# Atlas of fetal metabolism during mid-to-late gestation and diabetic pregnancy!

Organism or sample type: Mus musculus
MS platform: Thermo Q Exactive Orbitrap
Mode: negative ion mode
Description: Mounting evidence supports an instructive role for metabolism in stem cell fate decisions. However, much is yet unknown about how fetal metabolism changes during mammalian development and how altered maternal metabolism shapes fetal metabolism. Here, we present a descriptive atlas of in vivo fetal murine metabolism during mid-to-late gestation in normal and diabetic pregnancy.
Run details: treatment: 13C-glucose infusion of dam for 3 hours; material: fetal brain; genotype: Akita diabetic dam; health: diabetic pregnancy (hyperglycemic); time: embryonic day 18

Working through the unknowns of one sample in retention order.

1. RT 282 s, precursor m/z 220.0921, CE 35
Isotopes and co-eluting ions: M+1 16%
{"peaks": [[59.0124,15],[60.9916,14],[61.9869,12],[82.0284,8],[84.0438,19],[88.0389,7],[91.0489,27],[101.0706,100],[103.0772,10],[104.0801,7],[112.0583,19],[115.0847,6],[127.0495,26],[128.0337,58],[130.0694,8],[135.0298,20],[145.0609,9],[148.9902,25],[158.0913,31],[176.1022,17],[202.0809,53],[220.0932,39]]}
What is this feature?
Mass differences fit H2O to 202.0809, CO2 to 176.1022, C5H7NO3 to 91.0489.

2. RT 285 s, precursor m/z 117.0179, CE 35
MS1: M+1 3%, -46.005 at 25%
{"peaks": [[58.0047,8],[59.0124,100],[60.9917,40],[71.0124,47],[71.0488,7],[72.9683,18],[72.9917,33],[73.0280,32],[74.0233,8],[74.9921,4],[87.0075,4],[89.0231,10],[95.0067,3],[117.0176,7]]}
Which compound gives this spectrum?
Mass differences fit CO2 to 73.0280, CH2O2 to 71.0124.

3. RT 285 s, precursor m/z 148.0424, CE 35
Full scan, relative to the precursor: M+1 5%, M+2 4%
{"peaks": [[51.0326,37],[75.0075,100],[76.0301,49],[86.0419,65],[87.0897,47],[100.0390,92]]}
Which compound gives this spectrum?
Ion formula probably C5H8NO4-. The selected precursor is its M+2 isotope peak.

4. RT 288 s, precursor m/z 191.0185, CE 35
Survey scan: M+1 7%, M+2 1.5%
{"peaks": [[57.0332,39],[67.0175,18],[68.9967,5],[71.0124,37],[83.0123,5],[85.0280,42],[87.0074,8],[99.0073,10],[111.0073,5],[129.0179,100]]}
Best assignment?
The ion is C6H7O7-.

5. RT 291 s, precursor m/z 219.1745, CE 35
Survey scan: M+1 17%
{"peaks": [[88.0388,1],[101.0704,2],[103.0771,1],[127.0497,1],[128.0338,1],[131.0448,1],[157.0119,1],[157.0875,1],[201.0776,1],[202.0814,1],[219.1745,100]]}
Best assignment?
Ion formula probably C15H23O-. A better scan would help confirm this.

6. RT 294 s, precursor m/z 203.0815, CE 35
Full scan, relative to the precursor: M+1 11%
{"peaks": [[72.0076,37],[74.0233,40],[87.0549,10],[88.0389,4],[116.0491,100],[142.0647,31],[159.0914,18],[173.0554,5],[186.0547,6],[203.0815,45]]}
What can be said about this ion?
Ion formula probably C11H11N2O2-. The call may need more than this one scan.

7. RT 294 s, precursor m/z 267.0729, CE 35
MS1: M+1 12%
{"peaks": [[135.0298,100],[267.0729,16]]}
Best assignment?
[M-H]- of C10H12N4O5, probably Inosine, O=c1nc[nH]c2c1ncn2C1OC(CO)C(O)C1O.
Possible structures for C10H12N4O5 [M-H]- (probability): Inosine, O=c1nc[nH]c2c1ncn2C1OC(CO)C(O)C1O, p=74%; Allopurinol riboside, OCC1OC(n2ncc3c(O)ncnc32)C(O)C1O, p=6%; none of these, p=20%
Assigned peaks: 135.0298: C4H7O5-; 267.0729: precursor

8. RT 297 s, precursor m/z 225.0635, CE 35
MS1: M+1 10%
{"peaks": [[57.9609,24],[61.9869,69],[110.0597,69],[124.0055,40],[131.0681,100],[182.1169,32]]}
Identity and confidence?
Ion formula probably C11H10N2NaO2-. Another ion of the same compound would help confirm this. Much of the strong signal is not assigned to this ion.
